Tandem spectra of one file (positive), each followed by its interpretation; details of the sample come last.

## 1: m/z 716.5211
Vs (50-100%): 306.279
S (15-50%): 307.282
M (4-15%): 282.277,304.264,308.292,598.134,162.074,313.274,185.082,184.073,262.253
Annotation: Tentatively LNAPE 16:0/N-18:2, CCCCCC=CCC=CCCCCCCCC(=O)NCCOP(=O)(O)OCC(O)COC(=O)CCCCCCCCCCCCCCC or a related isomer (C39H74NO8P, [M+H]+). Likely class: Glycerophospholipids. Elutes at 13.7 min.
Assigned peaks: 184.073 = C5H15NO4P+; 262.253 = C18H32N+; 282.277 = C18H36NO+; 304.264 = C20H34NO+; 306.279 = C20H36NO+; 313.274 = C19H37O3+
Structure candidates for C39H74NO8P [M+H]+, most likely first: LNAPE 16:0/N-18:2, CCCCCC=CCC=CCCCCCCCC(=O)NCCOP(=O)(O)OCC(O)COC(=O)CCCCCCCCCCCCCCC 68%; CCCCCC=CCC=CCCCCCCCC(=O)NCCOP(=O)(O)OCC(COCCCCCCCCCCCCCC)OC(C)=O 8%; CCCCCC=CCC=CCCCCCCCC(=O)NCCOP(=O)(O)OCC(COCCCCCCCCCCC(C)C)OC(=O)CC 4%; none of these 20%

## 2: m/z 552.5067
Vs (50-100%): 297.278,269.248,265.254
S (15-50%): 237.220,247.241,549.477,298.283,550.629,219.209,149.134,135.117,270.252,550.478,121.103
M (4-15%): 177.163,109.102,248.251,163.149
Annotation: Low-mass fragments fit 163.149 C12H19+, 135.117 C10H15+, 109.102 C8H13+. Elutes at 13.4 min.

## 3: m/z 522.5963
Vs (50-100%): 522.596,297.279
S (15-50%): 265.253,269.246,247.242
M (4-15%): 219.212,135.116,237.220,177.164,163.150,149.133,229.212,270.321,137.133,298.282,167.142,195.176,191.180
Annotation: Tentative composition C36H76N+. A better scan would help confirm this. Elutes at 13.5 min.

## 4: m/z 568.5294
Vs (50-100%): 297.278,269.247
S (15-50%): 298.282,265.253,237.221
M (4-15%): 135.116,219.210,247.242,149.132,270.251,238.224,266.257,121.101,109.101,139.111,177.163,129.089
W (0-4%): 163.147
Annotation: Tentatively 7-[(Z)-heptadec-10-enoyl]oxyoctadecanoic acid, CCCCCCC=CCCCCCCCCC(=O)OC(CCCCCCCCCCC)CCCCCC(=O)O or a related isomer (C35H66O4, [M+NH4]+). Elutes at 13.5 min.
Assigned peaks: 109.101 = C8H13+; 121.101 = C9H13+; 135.116 = C10H15+; 139.111 = C9H15O+; 149.132 = C11H17+; 177.163 = C13H21+; 219.210 = C16H27+; 237.221 = C16H29O+; 247.242 = C18H31+; 265.253 = C18H33O+; 269.247 = C17H33O2+; 297.278 = C19H37O2+

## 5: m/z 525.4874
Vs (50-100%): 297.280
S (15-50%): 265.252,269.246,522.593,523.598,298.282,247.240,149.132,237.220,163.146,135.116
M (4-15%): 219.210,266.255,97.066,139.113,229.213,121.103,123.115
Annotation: Low-mass fragments fit 149.132 C11H17+, 135.116 C10H15+. Elutes at 13.4 min.

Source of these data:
Organism: Homo sapiens
Instrument: maXis
Study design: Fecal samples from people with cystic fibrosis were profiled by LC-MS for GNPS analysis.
This injection: clinical group: cystic fibrosis; material: feces
Dataset: CF Fecal study
Keywords: cystic fibrosis, fecal
